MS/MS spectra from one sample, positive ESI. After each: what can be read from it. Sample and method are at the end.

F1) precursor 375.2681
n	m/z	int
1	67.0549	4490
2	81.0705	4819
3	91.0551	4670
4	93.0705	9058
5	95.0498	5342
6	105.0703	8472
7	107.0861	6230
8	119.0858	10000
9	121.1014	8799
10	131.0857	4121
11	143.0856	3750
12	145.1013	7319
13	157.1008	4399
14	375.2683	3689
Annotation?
Best ion formula, uncertain: C27H35O+. Energy setting: 27.5.
Possible structures (probability): 3-hydroxy-10'-apo-alpha-carotenal, CC(C=CC=O)=CC=CC=C(C)C=CC=C(C)C=CC1C(C)=CC(O)CC1(C)C as [M+H-H2O]+: 0.13 | CC(C=CC=O)=CC=CC=C(C)C=CC=C(C)C=CC1C(C)=CC=CC1(C)C as [M+H]+ (in silico): 0.09 | other: 0.78
Annotated peaks: 67.0549 C5H7+ | 81.0705 C6H9+ | 91.0551 C7H7+ | 93.0705 C7H9+ | 95.0498 C6H7O+ | 105.0703 C8H9+ | 107.0861 C8H11+ | 119.0858 C9H11+ | 121.1014 C9H13+ | 131.0857 C10H11+ | 143.0856 C11H11+ | 145.1013 C11H13+ | 157.1008 C12H13+ | 375.2683 precursor

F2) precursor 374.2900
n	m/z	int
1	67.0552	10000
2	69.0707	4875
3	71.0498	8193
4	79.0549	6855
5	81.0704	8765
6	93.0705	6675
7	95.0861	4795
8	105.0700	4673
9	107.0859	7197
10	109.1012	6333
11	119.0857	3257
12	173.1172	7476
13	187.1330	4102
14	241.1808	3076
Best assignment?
C20H40NO5+; most likely C20H36O5 as [M+NH4]+. No structure assigned. Energy setting: 27.5.
Annotated peaks: 67.0552 C5H7+ | 69.0707 C5H9+ | 71.0498 C4H7O+ | 79.0549 C6H7+ | 81.0704 C6H9+ | 93.0705 C7H9+ | 95.0861 C7H11+ | 105.0700 C8H9+ | 107.0859 C8H11+ | 109.1012 C8H13+ | 119.0857 C9H11+ | 173.1172 C9H17O3+ | 187.1330 C10H19O3+ | 241.1808 C14H25O3+

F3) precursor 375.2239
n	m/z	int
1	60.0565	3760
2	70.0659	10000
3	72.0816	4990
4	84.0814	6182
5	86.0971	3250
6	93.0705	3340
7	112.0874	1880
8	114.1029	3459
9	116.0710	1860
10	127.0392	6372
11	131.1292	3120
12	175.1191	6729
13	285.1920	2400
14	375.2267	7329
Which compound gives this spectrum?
Fragments with one fitting formula: 131.1292 C5H15N4+, 127.0392 C6H7O3+, 116.0710 C5H10NO2+, 114.1029 C5H12N3+, 112.0874 C5H10N3+, 93.0705 C7H9+. Energy setting: 27.5.

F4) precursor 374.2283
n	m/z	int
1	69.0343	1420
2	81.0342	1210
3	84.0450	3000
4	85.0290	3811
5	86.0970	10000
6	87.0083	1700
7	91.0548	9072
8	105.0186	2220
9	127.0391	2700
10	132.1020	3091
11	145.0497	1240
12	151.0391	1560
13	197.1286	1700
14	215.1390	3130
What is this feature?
Tentatively Glu-Ile-Leu, CCC(C)C(NC(=O)C(N)CCC(=O)O)C(=O)NC(CC(C)C)C(=O)O or a related isomer (C17H31N3O6, [M+H]+). Energy setting: 27.5.
Annotated peaks: 69.0343 C4H5O+ | 81.0342 C5H5O+ | 84.0450 C4H6NO+ | 85.0290 C4H5O2+ | 86.0970 C5H12N+ | 87.0083 C3H3O3+ | 91.0548 C7H7+ | 105.0186 C3H5O4+ | 127.0391 C6H7O3+ | 132.1020 C6H14NO2+ | 145.0497 C6H9O4+ | 151.0391 C8H7O3+ | 197.1286 C10H17N2O2+ | 215.1390 C10H19N2O3+

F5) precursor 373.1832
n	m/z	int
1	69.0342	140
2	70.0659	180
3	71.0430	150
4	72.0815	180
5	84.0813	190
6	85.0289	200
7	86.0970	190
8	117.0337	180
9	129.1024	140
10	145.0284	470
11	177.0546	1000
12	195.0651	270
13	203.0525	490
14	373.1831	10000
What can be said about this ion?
Fragments with one fitting formula: 129.1024 C6H13N2O+, 86.0970 C5H12N+, 85.0289 C4H5O2+, 84.0813 C5H10N+. Energy setting: 27.5.

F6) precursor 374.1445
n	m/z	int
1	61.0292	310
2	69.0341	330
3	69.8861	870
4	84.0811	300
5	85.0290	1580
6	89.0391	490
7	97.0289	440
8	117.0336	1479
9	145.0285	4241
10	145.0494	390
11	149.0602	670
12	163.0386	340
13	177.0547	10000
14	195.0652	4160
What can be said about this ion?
Tentatively COc1cc(C=CC(=O)O)ccc1OC1OC(CO)C(O)C(O)C1O or a related isomer (C16H20O9, [M+NH4]+). Class: Organooxygen compounds. Energy setting: 27.5.
Possible structures for C16H20O9 [M+NH4]+ (probability): COc1cc(C=CC(=O)O)ccc1OC1OC(CO)C(O)C(O)C1O: 0.61 | Feruloyl Hexoside, COc1cc(C=CC(=O)OC2OC(CO)C(O)C(O)C2O)ccc1O: 0.12 | other: 0.27
Annotated peaks: 85.0290 C4H5O2+ | 89.0391 C7H5+ | 97.0289 C5H5O2+ | 117.0336 C8H5O+ | 145.0285 C9H5O2+ | 149.0602 C9H9O2+ | 177.0547 C10H9O3+ | 195.0652 C10H11O4+

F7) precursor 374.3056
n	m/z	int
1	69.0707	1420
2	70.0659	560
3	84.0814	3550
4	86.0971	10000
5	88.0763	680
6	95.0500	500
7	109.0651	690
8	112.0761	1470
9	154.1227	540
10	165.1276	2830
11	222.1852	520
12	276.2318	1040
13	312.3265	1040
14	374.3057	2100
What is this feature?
A weak lead: FA 19:4;O amide of piperidine, C24H39NO2, [M+H]+. Energy setting: 27.5.
Annotated peaks: 69.0707 C5H9+ | 70.0659 C4H8N+ | 84.0814 C5H10N+ | 86.0971 C5H12N+ | 88.0763 C4H10NO+ | 95.0500 C6H7O+ | 109.0651 C7H9O+ | 112.0761 C6H10NO+ | 154.1227 C9H16NO+ | 165.1276 C11H17O+ | 222.1852 C14H24NO+ | 276.2318 C18H30NO+ | 374.3057 precursor

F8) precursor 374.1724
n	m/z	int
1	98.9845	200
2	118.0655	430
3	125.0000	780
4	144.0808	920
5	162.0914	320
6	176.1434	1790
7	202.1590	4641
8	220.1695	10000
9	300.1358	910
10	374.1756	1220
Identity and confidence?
Formula candidates: C17H29NO6P+, score 0.56; C22H25NNaO3+, score 0.10. Assuming C17H29NO6P+: fragment formulas: 300.1358 C14H23NO4P+, 220.1695 C14H22NO+, 202.1590 C14H20N+, 176.1434 C12H18N+, 144.0808 C10H10N+, 125.0000 C2H6O4P+, 118.0655 C8H8N+. Energy setting: 27.5.

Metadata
Organism listed for the study: Albizia julibrissin
MS platform: Q Exactive
Study: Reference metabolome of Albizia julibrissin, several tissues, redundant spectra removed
